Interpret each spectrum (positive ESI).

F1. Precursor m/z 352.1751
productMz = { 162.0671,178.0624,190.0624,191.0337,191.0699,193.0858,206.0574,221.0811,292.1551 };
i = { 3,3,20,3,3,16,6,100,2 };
ion = ["","","C11H10O3+•","","","C11H13O3+","","C12H13O4+",""]
ID: Tentative composition C18H26NO6+. Class: Cinnamic acids and derivatives. Retention time: 437 s.

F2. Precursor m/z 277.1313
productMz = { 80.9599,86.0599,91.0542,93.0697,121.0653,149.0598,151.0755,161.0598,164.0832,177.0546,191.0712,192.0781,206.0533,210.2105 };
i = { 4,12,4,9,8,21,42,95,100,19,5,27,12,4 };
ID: Low-mass fragments fit 121.0653 C8H9O+, 93.0697 C7H9+, 86.0599 C4H8NO+. Retention time: 440 s.

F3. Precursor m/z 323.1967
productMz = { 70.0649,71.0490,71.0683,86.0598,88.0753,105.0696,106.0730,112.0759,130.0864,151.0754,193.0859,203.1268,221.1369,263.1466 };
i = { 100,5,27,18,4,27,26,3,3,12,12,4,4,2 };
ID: Tentative formulas, best first: C17H27N2O4+ 0.57. Under C17H27N2O4+: main product ions: 193.0859 C11H13O3+, 151.0754 C9H11O2+, 105.0696 C8H9+, 86.0598 C4H8NO+, 71.0490 C4H7O+, 70.0649 C4H8N+. Retention time: 440 s.

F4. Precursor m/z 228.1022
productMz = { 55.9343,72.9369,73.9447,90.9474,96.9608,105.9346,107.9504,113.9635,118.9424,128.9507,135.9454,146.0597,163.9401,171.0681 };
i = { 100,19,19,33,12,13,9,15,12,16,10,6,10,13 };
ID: Tentative composition C14H14NO2+. Another ion of the same compound would help confirm this. Some main peaks are unassigned, so the spectrum may be mixed. Retention time: 441 s.

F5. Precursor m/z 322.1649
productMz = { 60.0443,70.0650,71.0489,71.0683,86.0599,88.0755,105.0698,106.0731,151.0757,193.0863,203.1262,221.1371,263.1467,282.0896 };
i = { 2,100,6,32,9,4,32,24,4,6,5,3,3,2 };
ion = ["","C4H8N+","C4H7O+","","C4H8NO+","C4H10NO+","C8H9+","","C9H11O2+","C11H13O3+","","","",""]
ID: Tentative composition C17H24NO5+. Retention time: 441 s.

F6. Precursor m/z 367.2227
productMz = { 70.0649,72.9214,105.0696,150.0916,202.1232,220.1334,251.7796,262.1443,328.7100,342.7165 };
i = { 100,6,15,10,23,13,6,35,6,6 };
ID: Tentative formulas, best first: C19H31N2O5+ 0.86. If right, neutral C19H30N2O5, [M+H]+. Under C19H31N2O5+: peaks explained: 262.1443 C15H20NO3+, 220.1334 C13H18NO2+, 202.1232 C13H16NO+, 150.0916 C9H12NO+, 105.0696 C8H9+, 70.0649 C4H8N+. Retention time: 442 s.

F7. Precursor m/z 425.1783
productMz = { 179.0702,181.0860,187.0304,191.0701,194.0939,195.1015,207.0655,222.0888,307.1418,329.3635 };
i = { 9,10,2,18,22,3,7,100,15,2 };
ion = ["C10H11O3+","C10H13O3+","","C11H11O3+","C11H14O3+•","","C11H11O4+","C12H14O4+•","",""]
ID: Ion C19H30NaO9+, likely [M+Na]+ of C19H30O9; structure open. This scan alone may not settle the call. Retention time: 445 s.
Ranked candidates for C19H30O9 [M+Na]+: C=CC(C)(CCC=C(C)C)OC1OC(COC(=O)CC(=O)O)C(O)C(O)C1O, p=0.16 | CC(C)=CCCC(C)=CCOC1OC(COC(=O)CC(=O)O)C(O)C(O)C1O, p=0.06 | other, p=0.78

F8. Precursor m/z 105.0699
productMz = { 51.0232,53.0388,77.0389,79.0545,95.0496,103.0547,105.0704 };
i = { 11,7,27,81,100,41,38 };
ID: Composition C8H9+; not identified further. Retention time: 451 s.

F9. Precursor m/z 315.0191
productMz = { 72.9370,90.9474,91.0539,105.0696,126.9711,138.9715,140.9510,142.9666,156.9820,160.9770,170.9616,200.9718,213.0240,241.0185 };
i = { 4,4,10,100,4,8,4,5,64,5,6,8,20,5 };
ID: Reads as inorganic or metal-containing ion. Retention time: 451 s.

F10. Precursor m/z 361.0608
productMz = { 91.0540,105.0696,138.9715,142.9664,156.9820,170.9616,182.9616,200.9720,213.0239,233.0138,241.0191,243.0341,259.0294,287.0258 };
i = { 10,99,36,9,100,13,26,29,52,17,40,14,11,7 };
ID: Likely iron adduct ion: FeC16H19NO5+. Retention time: 452 s.

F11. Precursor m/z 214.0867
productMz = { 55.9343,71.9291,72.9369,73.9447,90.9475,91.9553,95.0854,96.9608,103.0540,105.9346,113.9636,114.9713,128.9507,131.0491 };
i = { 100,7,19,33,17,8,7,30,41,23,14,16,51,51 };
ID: Low-mass fragments fit 103.0540 C8H7+. Retention time: 454 s.

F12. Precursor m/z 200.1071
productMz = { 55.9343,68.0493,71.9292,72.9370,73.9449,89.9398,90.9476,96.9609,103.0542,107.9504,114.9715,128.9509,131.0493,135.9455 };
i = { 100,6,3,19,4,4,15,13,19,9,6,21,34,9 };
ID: Composition C13H14NO+; not identified further. Some main peaks are unassigned, so the spectrum may be mixed. Retention time: 455 s.

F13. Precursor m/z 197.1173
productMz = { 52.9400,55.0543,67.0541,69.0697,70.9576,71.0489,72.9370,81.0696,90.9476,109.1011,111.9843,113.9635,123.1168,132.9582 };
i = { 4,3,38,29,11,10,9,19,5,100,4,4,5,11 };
ion = ["","","C5H7+","C5H9+","","C4H7O+","","C6H9+","","C8H13+ (loss of C3H4O3)","","","C9H15+ (loss of C2H2O3)",""]
ID: Tentative composition C11H17O3+. Another ion of the same compound would help confirm this. Retention time: 476 s.

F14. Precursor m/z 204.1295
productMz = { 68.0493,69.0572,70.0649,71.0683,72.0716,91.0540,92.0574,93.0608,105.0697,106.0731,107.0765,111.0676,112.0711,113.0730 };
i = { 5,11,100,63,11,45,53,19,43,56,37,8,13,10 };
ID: Unknown. Retention time: 479 s.

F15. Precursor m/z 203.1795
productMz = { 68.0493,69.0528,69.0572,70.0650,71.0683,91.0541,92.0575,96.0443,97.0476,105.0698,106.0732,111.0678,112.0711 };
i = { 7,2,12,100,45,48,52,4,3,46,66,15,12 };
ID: Low-mass fragments fit 105.0698 C8H9+, 91.0541 C7H7+. Possible markers: 91.0541 (benzyl or tropylium). Retention time: 480 s.

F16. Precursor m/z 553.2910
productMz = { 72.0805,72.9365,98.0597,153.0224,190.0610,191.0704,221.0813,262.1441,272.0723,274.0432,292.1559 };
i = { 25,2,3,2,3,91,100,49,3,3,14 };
ion = ["C4H10N+","","","","","C11H11O3+","C12H13O4+","C15H20NO3+","","","C19H20N2O+•"]
ID: Tentative composition C31H41N2O7+. Retention time: 480 s.
Ranked candidates for C31H40N2O7 [M+H]+: CCCCCCCCOc1c(OC)c2ccc(NC(=O)C=Cc3cc(OC)c(OC)c(OC)c3)cc2n(C)c1=O, p=0.42 | other, p=0.58

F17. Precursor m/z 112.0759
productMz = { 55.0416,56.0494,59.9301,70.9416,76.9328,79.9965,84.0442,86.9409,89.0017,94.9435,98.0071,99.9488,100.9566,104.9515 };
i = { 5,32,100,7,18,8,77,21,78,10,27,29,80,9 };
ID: Composition C6H10NO+; not identified further. Some main peaks are unassigned, so the spectrum may be mixed. Retention time: 481 s.

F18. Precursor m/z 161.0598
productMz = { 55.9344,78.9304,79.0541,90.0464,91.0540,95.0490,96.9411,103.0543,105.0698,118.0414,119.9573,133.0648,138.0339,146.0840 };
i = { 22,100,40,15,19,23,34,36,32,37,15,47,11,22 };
ion = ["","","C6H7+ (loss of C4H2O2)","C7H6+•","C7H7+ (loss of C3H2O2)","C6H7O+ (loss of C4H2O)","","C8H7+ (loss of C2H2O2)","C8H9+ (loss of C2O2)","C8H6O+•","","C9H9O+ (loss of CO)","",""]
ID: Composition C10H9O2+; not identified further. Class: Cinnamic acids and derivatives. Possibly formed in the source. Retention time: 483 s.

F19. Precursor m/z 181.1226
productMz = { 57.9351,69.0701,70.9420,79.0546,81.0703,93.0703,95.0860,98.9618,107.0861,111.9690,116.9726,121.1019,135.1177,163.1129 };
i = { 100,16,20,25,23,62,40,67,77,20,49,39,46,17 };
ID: Ion C11H17O2+, likely [M+H]+ of C11H16O2; structure open. Retention time: 490 s.

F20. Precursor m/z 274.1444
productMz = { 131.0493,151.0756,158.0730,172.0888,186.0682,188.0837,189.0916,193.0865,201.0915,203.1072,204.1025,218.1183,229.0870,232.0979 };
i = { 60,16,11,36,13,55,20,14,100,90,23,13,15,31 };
ion = ["C9H7O+","C9H11O2+","C11H10O+•","C12H12O+•","C12H10O2+•","C12H12O2+•","C12H13O2+ (loss of C4H7NO)","C11H13O3+ (loss of C5H7N)","C13H13O2+ (loss of C3H7NO)","C13H15O2+ (loss of C3H5NO)","C12H14NO2+ (loss of C4H6O)","C13H16NO2+ (loss of C3H4O)","",""]
ID: Tentative composition C16H20NO3+. Retention time: 490 s.

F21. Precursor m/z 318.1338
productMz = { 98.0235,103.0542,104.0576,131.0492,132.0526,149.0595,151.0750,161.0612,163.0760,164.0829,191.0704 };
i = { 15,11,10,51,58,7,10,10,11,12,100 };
ion = ["C4H4NO2+","C8H7+","","C9H7O+","","C9H9O2+","C9H11O2+","","C10H11O2+","C10H12O2+•","C11H11O3+"]
ID: Ion C17H20NO5+, likely [M+H]+ of C17H19NO5; structure open. Retention time: 492 s.

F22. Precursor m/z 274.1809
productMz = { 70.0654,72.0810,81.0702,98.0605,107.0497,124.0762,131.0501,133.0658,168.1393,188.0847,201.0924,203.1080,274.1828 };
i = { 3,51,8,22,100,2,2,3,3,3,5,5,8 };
ion = ["","C4H10N+","C6H9+","C5H8NO+","C7H7O+","","","","","","","","precursor"]
ID: Tentative composition C17H24NO2+. Retention time: 493 s.

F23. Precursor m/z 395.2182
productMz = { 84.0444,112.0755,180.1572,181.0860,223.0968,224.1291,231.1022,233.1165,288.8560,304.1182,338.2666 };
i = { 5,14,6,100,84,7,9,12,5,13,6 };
ion = ["C4H6NO+","C6H10NO+","","C10H13O3+","C12H15O4+","","C14H15O3+","C14H17O3+","","",""]
ID: Tentative composition C20H31N2O6+. Retention time: 495 s.

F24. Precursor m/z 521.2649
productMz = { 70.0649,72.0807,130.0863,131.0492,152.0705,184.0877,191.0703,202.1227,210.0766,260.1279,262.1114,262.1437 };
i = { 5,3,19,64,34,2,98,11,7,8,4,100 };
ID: Tentative formulas, best first: C30H37N2O6+ 0.78. Under C30H37N2O6+: main product ions: 262.1437 C15H20NO3+, 260.1279 C15H18NO3+, 210.0766 C10H12NO4+, 202.1227 C13H16NO+, 191.0703 C11H11O3+, 152.0705 C8H10NO2+, 131.0492 C9H7O+, 130.0863 C6H12NO2+, 70.0649 C4H8N+. Retention time: 500 s.

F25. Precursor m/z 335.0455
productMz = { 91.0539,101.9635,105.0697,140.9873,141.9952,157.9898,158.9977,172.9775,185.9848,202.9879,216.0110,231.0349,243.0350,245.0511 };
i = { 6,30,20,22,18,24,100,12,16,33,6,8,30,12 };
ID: Low-mass fragments fit 105.0697 C8H9+, 91.0539 C7H7+. Retention time: 502 s.

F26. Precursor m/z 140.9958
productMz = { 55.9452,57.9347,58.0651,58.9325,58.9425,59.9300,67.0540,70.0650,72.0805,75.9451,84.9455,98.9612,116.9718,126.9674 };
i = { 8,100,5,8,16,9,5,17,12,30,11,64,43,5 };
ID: Reads as inorganic or metal-containing ion. Retention time: 508 s.

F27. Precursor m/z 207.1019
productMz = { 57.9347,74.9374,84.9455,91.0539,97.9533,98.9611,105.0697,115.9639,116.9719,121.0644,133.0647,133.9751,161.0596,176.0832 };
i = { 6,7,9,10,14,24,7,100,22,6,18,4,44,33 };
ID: Tentative composition C12H15O3+. Another ion of the same compound would help confirm this. Some main peaks are unassigned, so the spectrum may be mixed. Retention time: 510 s.

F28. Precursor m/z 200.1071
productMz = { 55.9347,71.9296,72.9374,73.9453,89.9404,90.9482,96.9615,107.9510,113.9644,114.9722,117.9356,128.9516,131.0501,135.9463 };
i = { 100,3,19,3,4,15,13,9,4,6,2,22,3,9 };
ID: Composition C13H14NO+; not identified further. Another ion of the same compound would help confirm this. Some main peaks are unassigned, so the spectrum may be mixed. Retention time: 510 s.

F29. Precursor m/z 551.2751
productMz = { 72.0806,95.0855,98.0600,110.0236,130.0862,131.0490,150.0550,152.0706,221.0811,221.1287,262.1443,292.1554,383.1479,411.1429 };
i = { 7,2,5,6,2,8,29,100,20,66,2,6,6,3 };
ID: Low-mass fragments fit 152.0706 C8H10NO2+, 110.0236 C5H4NO2+, 98.0600 C5H8NO+, 72.0806 C4H10N+. Tentative formulas, best first: C31H39N2O7+ 0.44. Retention time: 511 s.

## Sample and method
Source: Piper
Mass spectrometer: Orbitrap ID-X
Preparation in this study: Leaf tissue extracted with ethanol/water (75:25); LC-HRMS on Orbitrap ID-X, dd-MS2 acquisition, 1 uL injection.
Sample: material: leaf; extract: ethanol/water 75:25; method: LC-HRMS Orbitrap ID-X, dd-MS2, 1 uL injection
Project: Piper Plants LC-HRMS Screening
